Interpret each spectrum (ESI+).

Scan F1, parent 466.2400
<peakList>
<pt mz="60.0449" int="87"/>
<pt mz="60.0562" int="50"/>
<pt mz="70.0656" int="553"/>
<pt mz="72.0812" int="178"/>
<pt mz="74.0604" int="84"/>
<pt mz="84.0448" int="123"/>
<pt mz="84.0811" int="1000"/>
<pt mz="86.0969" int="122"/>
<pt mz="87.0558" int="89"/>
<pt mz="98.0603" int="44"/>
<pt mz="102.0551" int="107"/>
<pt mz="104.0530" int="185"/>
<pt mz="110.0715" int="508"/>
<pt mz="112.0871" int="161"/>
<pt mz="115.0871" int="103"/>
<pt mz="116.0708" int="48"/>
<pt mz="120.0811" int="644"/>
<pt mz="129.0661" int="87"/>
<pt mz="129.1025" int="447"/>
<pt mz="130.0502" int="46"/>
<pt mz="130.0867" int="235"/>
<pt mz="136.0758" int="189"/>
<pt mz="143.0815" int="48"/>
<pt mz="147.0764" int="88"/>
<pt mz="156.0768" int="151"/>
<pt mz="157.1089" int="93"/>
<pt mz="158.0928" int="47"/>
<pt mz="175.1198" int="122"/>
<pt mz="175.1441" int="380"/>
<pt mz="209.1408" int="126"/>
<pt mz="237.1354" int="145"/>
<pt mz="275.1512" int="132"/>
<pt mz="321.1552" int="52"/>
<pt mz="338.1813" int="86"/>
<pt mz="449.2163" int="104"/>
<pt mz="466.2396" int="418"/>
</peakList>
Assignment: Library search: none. Tentative formulas, best first: C20H40N3O5S2+ (96% of fragment height). Fragments with one fitting formula: 157.1089 C6H13N4O+, 156.0768 C6H10N3O2+, 147.0764 C5H11N2O3+, 136.0758 C8H10NO+, 130.0867 C6H12NO2+, 129.0661 C5H9N2O2+, 120.0811 C8H10N+, 115.0871 C5H11N2O+, 112.0871 C5H10N3+, 110.0715 C5H8N3+, 102.0551 C4H8NO2+, 87.0558 C3H7N2O+, 86.0969 C5H12N+, 84.0811 C5H10N+, 84.0448 C4H6NO+, 74.0604 C3H8NO+, 72.0812 C4H10N+, 70.0656 C4H8N+, 60.0449 C2H6NO+. Eluted at 0.3 min.

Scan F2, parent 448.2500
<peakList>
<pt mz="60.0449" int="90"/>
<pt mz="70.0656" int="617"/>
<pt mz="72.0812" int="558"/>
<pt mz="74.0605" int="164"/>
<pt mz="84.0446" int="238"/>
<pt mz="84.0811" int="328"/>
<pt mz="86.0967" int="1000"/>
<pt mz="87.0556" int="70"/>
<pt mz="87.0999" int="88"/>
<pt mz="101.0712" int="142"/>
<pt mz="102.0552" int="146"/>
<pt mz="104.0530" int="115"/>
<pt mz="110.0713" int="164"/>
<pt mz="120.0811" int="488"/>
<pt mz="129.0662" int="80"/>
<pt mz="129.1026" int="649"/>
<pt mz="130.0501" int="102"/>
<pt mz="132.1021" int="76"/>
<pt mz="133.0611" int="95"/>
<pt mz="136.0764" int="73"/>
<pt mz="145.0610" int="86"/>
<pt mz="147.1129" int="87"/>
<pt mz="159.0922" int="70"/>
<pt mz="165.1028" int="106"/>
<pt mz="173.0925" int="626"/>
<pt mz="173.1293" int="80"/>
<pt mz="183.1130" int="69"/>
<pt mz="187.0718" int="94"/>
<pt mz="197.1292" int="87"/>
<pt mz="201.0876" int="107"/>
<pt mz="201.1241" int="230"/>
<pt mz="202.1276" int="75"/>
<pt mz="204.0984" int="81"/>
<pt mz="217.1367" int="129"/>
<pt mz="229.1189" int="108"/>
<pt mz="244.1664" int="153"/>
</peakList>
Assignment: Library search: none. No confident formula. Fragments with one fitting formula: 173.1293 C8H17N2O2+, 173.0925 C7H13N2O3+, 165.1028 C9H13N2O+, 159.0922 C10H11N2+, 147.1129 C6H15N2O2+, 145.0610 C5H9N2O3+, 136.0764 C8H10NO+, 132.1021 C6H14NO2+, 130.0501 C5H8NO3+, 129.0662 C5H9N2O2+, 120.0811 C8H10N+, 110.0713 C5H8N3+, 102.0552 C4H8NO2+, 101.0712 C4H9N2O+, 87.0556 C3H7N2O+, 86.0967 C5H12N+, 84.0811 C5H10N+, 84.0446 C4H6NO+, 74.0605 C3H8NO+, 72.0812 C4H10N+, 70.0656 C4H8N+, 60.0449 C2H6NO+. Eluted at 0.8 min.

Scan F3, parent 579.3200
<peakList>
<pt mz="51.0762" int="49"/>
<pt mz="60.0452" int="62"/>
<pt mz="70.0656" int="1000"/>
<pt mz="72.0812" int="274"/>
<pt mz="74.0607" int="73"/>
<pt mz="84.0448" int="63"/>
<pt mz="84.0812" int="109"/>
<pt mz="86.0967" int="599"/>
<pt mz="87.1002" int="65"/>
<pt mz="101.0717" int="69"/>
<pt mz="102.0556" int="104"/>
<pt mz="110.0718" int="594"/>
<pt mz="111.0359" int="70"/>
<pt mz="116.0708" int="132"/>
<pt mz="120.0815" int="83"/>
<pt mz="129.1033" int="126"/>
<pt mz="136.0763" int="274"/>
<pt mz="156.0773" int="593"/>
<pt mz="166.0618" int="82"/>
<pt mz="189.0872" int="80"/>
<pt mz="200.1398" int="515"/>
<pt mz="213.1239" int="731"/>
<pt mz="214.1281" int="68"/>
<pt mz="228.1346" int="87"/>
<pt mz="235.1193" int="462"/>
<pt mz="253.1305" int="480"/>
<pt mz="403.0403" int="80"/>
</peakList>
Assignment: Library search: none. No confident formula. Fragments with one fitting formula: 156.0773 C6H10N3O2+, 136.0763 C8H10NO+, 120.0815 C8H10N+, 116.0708 C5H10NO2+, 110.0718 C5H8N3+, 102.0556 C4H8NO2+, 101.0717 C4H9N2O+, 86.0967 C5H12N+, 84.0812 C5H10N+, 84.0448 C4H6NO+, 74.0607 C3H8NO+, 72.0812 C4H10N+, 70.0656 C4H8N+. Eluted at 1.1 min.

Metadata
Organism: Mus musculus
Mass spectrometer: Q Exactive
Extract: methanol-water (1:1)
Method: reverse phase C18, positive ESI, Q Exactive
Material: duodenum
Study: ABX 3D Mouse Plates 1-16
